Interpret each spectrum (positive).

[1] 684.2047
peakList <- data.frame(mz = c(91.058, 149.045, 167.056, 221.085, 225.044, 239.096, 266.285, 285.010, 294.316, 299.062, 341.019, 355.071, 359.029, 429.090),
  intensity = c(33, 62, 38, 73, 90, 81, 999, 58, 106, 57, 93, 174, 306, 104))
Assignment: Likely siloxane background ion. Confidence 0.95. Retention 1318 s.

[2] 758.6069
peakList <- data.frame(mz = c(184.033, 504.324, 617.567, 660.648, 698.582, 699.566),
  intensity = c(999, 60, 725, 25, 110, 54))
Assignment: Best ion formula, uncertain: C43H85NO7P+. A better scan would help confirm this. Retention 1322 s.

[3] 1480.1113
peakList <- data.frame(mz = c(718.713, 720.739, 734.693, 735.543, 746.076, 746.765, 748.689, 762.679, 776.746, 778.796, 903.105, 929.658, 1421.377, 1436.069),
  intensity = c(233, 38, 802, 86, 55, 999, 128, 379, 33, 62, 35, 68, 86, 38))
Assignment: Best ion formula, uncertain: C84H157N2O14P2+. Another ion of the same compound would help confirm this. Much of the strong signal is not assigned to this ion. Retention 1325 s.

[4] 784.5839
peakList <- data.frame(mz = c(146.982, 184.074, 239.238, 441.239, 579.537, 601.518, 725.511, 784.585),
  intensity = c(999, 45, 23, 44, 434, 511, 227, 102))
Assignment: Best ion formula, uncertain: C42H84NNaO8P+. Likely class: Glycerophospholipids. Confidence 0.63. Retention 1328 s.
Peak assignments: 784.585 = precursor | 725.511 = C39H75NaO8P+ | 579.537 = C37H71O4+ | 441.239 = C21H39NaO6P+ | 146.982 = C2H5NaO4P+

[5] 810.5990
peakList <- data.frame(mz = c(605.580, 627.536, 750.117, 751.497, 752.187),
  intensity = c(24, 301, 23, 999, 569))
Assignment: Ion formula C44H86NNaO8P+; adduct and structure open. A better scan would help confirm this. Much of the strong signal is not assigned to this ion. Retention 1330 s.

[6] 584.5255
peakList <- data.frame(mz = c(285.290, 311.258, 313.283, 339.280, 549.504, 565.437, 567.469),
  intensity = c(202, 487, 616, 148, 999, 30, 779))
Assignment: Best ion formula, uncertain: C35H70NO5+. Much of the strong signal is not assigned to this ion. Retention 1337 s.

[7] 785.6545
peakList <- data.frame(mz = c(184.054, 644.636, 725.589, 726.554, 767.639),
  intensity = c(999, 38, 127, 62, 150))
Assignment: Best ion formula, uncertain: C45H90N2O6P+. Much of the strong signal is not assigned to this ion. Retention 1345 s.

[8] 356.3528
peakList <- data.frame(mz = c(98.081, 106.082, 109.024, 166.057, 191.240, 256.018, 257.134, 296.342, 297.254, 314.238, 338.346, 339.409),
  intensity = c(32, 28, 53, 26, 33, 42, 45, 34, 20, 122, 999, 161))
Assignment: Best ion formula, uncertain: C22H46NO2+. Retention 1346 s.

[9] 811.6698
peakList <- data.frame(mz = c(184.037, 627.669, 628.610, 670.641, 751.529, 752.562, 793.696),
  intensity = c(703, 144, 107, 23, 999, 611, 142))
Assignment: Best ion formula, uncertain: C47H92N2O6P+. A better scan would help confirm this. Much of the strong signal is not assigned to this ion. Retention 1347 s.

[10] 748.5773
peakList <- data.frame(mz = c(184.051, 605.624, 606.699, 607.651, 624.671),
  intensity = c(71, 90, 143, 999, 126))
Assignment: Best ion formula, uncertain: C41H81NO8P+. What was isolated is the M+2 isotope of that ion. Retention 1348 s.

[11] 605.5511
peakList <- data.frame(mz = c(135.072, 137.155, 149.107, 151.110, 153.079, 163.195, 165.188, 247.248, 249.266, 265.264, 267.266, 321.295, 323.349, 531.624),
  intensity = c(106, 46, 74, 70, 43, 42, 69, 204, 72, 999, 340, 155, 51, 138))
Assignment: Best ion formula, uncertain: C39H73O4+. Much of the strong signal is not assigned to this ion. Retention 1349 s.

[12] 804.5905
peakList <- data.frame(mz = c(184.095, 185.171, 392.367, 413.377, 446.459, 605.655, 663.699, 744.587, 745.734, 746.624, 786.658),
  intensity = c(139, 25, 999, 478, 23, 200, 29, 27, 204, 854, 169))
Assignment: Ion formula C47H83NO7P+; adduct and structure open. A better scan would help confirm this. Retention 1350 s.

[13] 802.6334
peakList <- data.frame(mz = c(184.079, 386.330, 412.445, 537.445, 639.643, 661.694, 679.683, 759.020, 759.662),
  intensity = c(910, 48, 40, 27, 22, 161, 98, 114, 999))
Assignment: Ion formula C45H89NO8P+; adduct and structure open. Much of the strong signal is not assigned to this ion. Retention 1363 s.

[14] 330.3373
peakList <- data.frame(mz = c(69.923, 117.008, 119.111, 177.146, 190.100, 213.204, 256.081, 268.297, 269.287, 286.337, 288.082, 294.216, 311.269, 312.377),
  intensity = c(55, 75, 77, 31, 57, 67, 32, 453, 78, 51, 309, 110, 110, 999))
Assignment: Best ion formula, uncertain: C20H44NO2+. Much of the strong signal is not assigned to this ion. Retention 1363 s.

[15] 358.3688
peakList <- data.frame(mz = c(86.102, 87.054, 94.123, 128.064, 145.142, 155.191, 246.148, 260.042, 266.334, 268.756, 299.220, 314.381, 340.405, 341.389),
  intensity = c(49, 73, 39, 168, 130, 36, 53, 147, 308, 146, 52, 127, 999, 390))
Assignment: Best ion formula, uncertain: C22H48NO2+. Much of the strong signal is not assigned to this ion. Retention 1365 s.

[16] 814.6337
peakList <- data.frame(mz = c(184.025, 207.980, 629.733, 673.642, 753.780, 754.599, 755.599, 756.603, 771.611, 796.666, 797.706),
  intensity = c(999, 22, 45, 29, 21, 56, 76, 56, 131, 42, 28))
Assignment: Ion C46H89NO8P+, likely [M+H]+ of C46H88NO8P; structure open. Likely class: Glycerophospholipids. A better scan would help confirm this. Confidence 0.93. Retention 1366 s.
Peak assignments: 755.599 = C44H84O7P+ | 184.025 = C7H6NO5+

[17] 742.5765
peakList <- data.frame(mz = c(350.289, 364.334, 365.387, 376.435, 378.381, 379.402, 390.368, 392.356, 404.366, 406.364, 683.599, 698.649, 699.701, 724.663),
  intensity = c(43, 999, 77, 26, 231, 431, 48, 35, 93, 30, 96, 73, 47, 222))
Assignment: Ion C42H81NO7P+, likely [M+H]+ of C42H80NO7P; structure open. A better scan would help confirm this. Confidence 0.89. Retention 1367 s.

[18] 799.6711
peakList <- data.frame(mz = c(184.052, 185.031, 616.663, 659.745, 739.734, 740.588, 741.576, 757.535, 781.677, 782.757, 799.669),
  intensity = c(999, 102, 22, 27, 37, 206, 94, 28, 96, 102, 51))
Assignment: A weak lead: PE-Cer 44:2;O2, C46H91N2O6P, [M+H]+. A better scan would help confirm this. Confidence 0.69. Retention 1369 s.

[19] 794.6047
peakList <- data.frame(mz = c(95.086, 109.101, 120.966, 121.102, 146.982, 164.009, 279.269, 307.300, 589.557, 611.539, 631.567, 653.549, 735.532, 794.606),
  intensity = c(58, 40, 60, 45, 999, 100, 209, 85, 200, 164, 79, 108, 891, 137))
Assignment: A weak lead: PC O-36:2, C44H86NO7P, [M+Na]+. Confidence 0.64. Retention 1370 s.
Peak assignments: 794.606 = precursor | 735.532 = C41H77NaO7P+ | 631.567 = C41H75O4+ | 589.557 = C39H73O3+ | 307.300 = C21H39O+ | 279.269 = C19H35O+ | 164.009 = C2H8NNaO4P+ | 146.982 = C2H5NaO4P+ | 121.102 = C9H13+ | 109.101 = C8H13+ | 95.086 = C7H11+

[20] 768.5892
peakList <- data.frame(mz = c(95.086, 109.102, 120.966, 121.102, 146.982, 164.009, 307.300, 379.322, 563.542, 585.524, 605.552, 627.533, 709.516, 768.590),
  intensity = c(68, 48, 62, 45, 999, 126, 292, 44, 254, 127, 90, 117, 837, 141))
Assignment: A weak lead: PC O-34:1, C42H84NO7P, [M+Na]+. Confidence 0.57. Retention 1371 s.
Peak assignments: 768.590 = precursor | 709.516 = C39H75NaO7P+ | 605.552 = C39H73O4+ | 563.542 = C37H71O3+ | 379.322 = C24H43O3+ | 307.300 = C21H39O+ | 164.009 = C2H8NNaO4P+ | 146.982 = C2H5NaO4P+ | 121.102 = C9H13+ | 109.102 = C8H13+ | 95.086 = C7H11+

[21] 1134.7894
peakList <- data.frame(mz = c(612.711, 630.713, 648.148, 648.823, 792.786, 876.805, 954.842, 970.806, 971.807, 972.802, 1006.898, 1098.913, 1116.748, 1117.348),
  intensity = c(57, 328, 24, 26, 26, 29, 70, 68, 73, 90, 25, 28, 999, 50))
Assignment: Best ion formula, uncertain: C60H112NO18+. A better scan would help confirm this. Retention 1374 s.

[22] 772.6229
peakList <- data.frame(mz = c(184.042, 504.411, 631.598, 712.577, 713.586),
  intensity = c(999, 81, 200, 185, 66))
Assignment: Best ion formula, uncertain: C44H87NO7P+. A better scan would help confirm this. Much of the strong signal is not assigned to this ion. Retention 1375 s.

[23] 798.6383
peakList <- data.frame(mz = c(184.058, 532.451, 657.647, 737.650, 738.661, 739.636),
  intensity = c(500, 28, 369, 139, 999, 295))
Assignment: Best ion formula, uncertain: C46H89NO7P+. Retention 1376 s.

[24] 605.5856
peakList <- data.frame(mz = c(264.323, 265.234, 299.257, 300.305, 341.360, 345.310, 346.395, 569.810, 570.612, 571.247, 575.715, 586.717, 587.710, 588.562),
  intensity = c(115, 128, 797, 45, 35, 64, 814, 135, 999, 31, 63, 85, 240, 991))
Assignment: Likely inorganic or metal-containing ion. A better scan would help confirm this. Confidence 0.78. Retention 1377 s.

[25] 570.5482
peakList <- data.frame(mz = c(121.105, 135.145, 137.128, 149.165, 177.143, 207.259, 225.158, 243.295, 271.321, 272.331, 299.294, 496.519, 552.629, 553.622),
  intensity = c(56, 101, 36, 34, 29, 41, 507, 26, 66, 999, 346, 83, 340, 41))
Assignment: Best ion formula, uncertain: C35H72NO4+. A better scan would help confirm this. Much of the strong signal is not assigned to this ion. Retention 1378 s.

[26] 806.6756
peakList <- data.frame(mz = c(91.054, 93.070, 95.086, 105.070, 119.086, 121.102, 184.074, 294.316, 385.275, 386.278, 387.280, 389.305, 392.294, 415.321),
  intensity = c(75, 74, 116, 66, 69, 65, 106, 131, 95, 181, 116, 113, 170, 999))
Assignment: Fragments with one fitting formula: 121.102 C9H13+, 119.086 C9H11+, 105.070 C8H9+, 95.086 C7H11+, 93.070 C7H9+, 91.054 C7H7+. Retention 1378 s.

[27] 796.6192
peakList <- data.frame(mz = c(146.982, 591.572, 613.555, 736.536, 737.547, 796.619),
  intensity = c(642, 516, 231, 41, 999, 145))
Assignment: Best ion formula, uncertain: C44H88NNaO7P+. Confidence 0.80. Retention 1379 s.
Peak assignments: 796.619 = precursor | 737.547 = C41H79NaO7P+ | 613.555 = C39H74NaO3+ | 591.572 = C39H75O3+ | 146.982 = C2H5NaO4P+

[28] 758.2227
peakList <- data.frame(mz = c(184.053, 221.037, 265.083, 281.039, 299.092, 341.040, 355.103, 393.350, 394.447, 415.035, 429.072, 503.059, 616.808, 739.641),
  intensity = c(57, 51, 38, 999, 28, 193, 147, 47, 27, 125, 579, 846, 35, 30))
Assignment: Likely siloxane background ion. A better scan would help confirm this. Confidence 0.93. Retention 1381 s.

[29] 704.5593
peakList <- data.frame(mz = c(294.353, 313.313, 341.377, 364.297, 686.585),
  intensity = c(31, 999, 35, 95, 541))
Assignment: Best ion formula, uncertain: C39H79NO7P+. A better scan would help confirm this. Retention 1385 s.

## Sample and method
Organism: Homo sapiens
Instrument: LTQ Orbitrap Velos
Sample: strain: HEK293T; time: 48 h; treatment: viral protein NSP4 plasmid; material: cells
Title: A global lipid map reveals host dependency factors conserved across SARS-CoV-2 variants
